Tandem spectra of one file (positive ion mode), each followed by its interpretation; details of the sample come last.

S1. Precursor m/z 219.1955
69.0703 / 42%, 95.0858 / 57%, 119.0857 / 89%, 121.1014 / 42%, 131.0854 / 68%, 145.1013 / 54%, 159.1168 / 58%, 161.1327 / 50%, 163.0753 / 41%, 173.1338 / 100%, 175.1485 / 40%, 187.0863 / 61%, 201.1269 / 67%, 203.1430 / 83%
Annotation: C12H27O3+; most likely C12H26O3 as [M+H]+. No structure assigned. It comes off at 9.4 min.

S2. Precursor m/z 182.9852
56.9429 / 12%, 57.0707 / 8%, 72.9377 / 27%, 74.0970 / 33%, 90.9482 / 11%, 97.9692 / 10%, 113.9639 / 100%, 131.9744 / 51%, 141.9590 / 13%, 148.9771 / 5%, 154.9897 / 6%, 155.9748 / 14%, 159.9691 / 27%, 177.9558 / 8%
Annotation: Likely inorganic or metal-containing ion. (p = 0.80). It comes off at 9.4 min.

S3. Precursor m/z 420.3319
57.0704 / 13% = C4H9+, 71.0861 / 7% = C5H11+, 74.0970 / 100% = C4H12N+, 149.0228 / 7%, 212.1117 / 4%, 219.8357 / 22%, 282.8889 / 6%, 356.6532 / 5%
Annotation: Ion formula probably C22H46NO6+. (p = 0.68). It comes off at 9.5 min.

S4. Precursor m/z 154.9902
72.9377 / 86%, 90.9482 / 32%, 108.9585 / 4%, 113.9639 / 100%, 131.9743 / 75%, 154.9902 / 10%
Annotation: Likely inorganic or metal-containing ion. (p = 0.80). It comes off at 9.5 min.

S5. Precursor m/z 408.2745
57.0705 / 13% = C4H9+, 74.0970 / 100% = C4H12N+, 303.3181 / 4%
Annotation: Ion formula probably C23H38NO5+. This scan alone may not settle the call. (p = 0.79). It comes off at 9.5 min.

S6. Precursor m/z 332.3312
58.0658 / 40% = C3H8N+, 91.0547 / 97% = C7H7+, 105.0341 / 7%, 240.2684 / 43% = C16H34N+ (loss of C7H8), 332.3310 / 100% = C23H42N+ precursor
Annotation: Likely Benzyl-dimethyl-tetradecylammonium, CCCCCCCCCCCCCC[N+](C)(C)Cc1ccccc1 or a close isomer (C23H42N, [M]+). (p = 0.80). It comes off at 9.5 min.
Structure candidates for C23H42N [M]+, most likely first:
  Benzyl-dimethyl-tetradecylammonium, CCCCCCCCCCCCCC[N+](C)(C)Cc1ccccc1: 0.80
  not listed: 0.20

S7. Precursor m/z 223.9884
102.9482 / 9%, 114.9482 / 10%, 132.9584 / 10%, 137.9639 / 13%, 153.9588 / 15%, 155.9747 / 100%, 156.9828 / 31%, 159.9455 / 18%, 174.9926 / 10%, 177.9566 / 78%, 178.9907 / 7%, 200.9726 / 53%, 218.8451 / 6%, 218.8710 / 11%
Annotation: Likely inorganic or metal-containing ion. (p = 0.80). It comes off at 9.5 min.

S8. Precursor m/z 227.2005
55.0549 / 32% = C4H7+ (loss of C10H20O2), 67.0549 / 36% = C5H7+ (loss of C9H20O2), 69.0705 / 36% = C5H9+ (loss of C9H18O2), 81.0705 / 50% = C6H9+ (loss of C8H18O2), 83.0861 / 43% = C6H11+ (loss of C8H16O2), 93.0703 / 26% = C7H9+ (loss of C7H18O2), 95.0860 / 94% = C7H11+ (loss of C7H16O2), 97.1017 / 20% = C7H13+ (loss of C7H14O2), 100.1124 / 23%, 107.0859 / 24% = C8H11+ (loss of C6H16O2), 109.1015 / 75% = C8H13+ (loss of C6H14O2), 121.1015 / 28% = C9H13+ (loss of C5H14O2), 135.1169 / 32%, 227.2002 / 100% = C14H27O2+ precursor
Annotation: C14H27O2+; most likely C14H26O2 as [M+H]+. No structure assigned. (p = 0.89). It comes off at 9.6 min.
Structure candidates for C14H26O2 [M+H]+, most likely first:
  oxacyclopentadecan-8-one, O=C1CCCCCCCOCCCCCC1: 0.06
  14-hydroxytetradec-9-en-2-one, CC(=O)CCCCCCC=CCCCCO: 0.05
  tetradeca-5,9-diene-1,14-diol, OCCCCC=CCCC=CCCCCO: 0.04
  not listed: 0.85

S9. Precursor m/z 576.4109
57.0705 / 17% = C4H9+, 74.0970 / 54%, 87.0443 / 14% = C4H7O2+, 89.0602 / 100% = C4H9O2+, 133.0862 / 48% = C6H13O3+, 177.1118 / 10% = C8H17O4+, 211.2578 / 5%, 303.2644 / 6%, 303.7059 / 5%, 330.7659 / 5%
Annotation: Ion formula probably C30H58NO9+. This spectrum alone may not be enough to confirm it. (p = 0.58). It comes off at 9.6 min.

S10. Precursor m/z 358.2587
57.0706 / 11% = C4H9+, 74.0970 / 100% = C4H12N+, 125.0420 / 9%, 153.0372 / 15%
Annotation: Ion formula probably C19H36NO5+. (p = 0.57). It comes off at 9.6 min.

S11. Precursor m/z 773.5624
57.0342 / 10% = C3H5O+, 59.0498 / 100% = C3H7O+, 74.0969 / 9%, 85.1209 / 4%, 116.1474 / 4%, 117.0915 / 24% = C6H13O2+, 146.1817 / 4%, 303.3171 / 8%, 693.4745 / 15%
Annotation: [M+H]+ of C39H80O14, probably CC(O)COC(C)COC(C)COC(C)COC(C)COC(C)COC(C)COC(C)COC(C)COC(C)COC(C)COC(C)COC(C)CO. (p = 0.75). It comes off at 9.7 min.
Structure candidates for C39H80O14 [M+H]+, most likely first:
  CC(O)COC(C)COC(C)COC(C)COC(C)COC(C)COC(C)COC(C)COC(C)COC(C)COC(C)COC(C)COC(C)CO: 0.75
  not listed: 0.25

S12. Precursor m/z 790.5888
57.0342 / 10% = C3H5O+, 59.0498 / 100% = C3H7O+, 74.0968 / 9%, 115.0754 / 4% = C6H11O2+, 117.0911 / 26% = C6H13O2+, 175.1337 / 5% = C9H19O3+, 199.9821 / 4%, 222.7565 / 10%, 229.7449 / 4%, 679.9926 / 5%, 693.4646 / 5%
Annotation: [M+NH4]+ of C39H80O14, probably CC(O)COC(C)COC(C)COC(C)COC(C)COC(C)COC(C)COC(C)COC(C)COC(C)COC(C)COC(C)COC(C)CO. (p = 0.75). It comes off at 9.7 min.
Structure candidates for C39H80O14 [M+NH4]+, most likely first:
  CC(O)COC(C)COC(C)COC(C)COC(C)COC(C)COC(C)COC(C)COC(C)COC(C)COC(C)COC(C)COC(C)CO: 0.75
  not listed: 0.25

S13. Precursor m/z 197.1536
55.0549 / 13% = C4H7+ (loss of C8H14O2), 57.0706 / 65% = C4H9+ (loss of C8H12O2), 59.0497 / 14% = C3H7O+ (loss of C9H14O), 69.0705 / 16% = C5H9+ (loss of C7H12O2), 83.0861 / 40% = C6H11+ (loss of C6H10O2), 95.0859 / 59% = C7H11+ (loss of C5H10O2), 105.0338 / 20%, 109.1015 / 94% = C8H13+ (loss of C4H8O2), 123.0806 / 17% = C8H11O+ (loss of C4H10O), 137.0962 / 27% = C9H13O+ (loss of C3H8O), 137.1324 / 22% = C10H17+ (loss of C2H4O2), 151.1482 / 100% = C11H19+ (loss of CH2O2), 179.1432 / 48% = C12H19O+ (loss of H2O), 197.1534 / 75% = C12H21O2+ precursor
Annotation: C12H21O2+; most likely C12H20O2 as [M+H]+. No structure assigned. (p = 0.80). It comes off at 9.7 min.

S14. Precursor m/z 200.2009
50.0489 / 1%, 57.0706 / 10% = C4H9+ (loss of C8H17NO), 69.0705 / 1% = C5H9+ (loss of C7H17NO), 71.0861 / 4% = C5H11+ (loss of C7H15NO), 74.0606 / 5% = C3H8NO+ (loss of C9H18), 83.0860 / 1% = C6H11+ (loss of C6H15NO), 85.1016 / 1% = C6H13+ (loss of C6H13NO), 88.0762 / 17% = C4H10NO+ (loss of C8H16), 95.0859 / 1% = C7H11+ (loss of C5H15NO), 100.0760 / 1% = C5H10NO+ (loss of C7H16), 102.0917 / 10% = C5H12NO+ (loss of C7H14), 116.1072 / 4% = C6H14NO+ (loss of C6H12), 130.1227 / 1% = C7H16NO+ (loss of C5H10), 200.2007 / 100% = C12H26NO+ precursor
Annotation: Likely Dodecanamide, CCCCCCCCCCCC(N)=O or a close isomer (C12H25NO, [M+H]+). (p = 0.76). It comes off at 9.7 min.
Structure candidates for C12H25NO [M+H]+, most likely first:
  Dodecanamide, CCCCCCCCCCCC(N)=O: 0.76
  not listed: 0.24

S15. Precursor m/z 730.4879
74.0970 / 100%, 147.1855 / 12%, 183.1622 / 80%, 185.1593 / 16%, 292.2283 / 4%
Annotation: Tentative formulas, best first: C42H68NO9+, score 0.38. Small ions: 74.0970 C4H12N+. It comes off at 9.7 min.

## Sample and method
Source given for the study: environmental samples
MS platform: Q Exactive
Run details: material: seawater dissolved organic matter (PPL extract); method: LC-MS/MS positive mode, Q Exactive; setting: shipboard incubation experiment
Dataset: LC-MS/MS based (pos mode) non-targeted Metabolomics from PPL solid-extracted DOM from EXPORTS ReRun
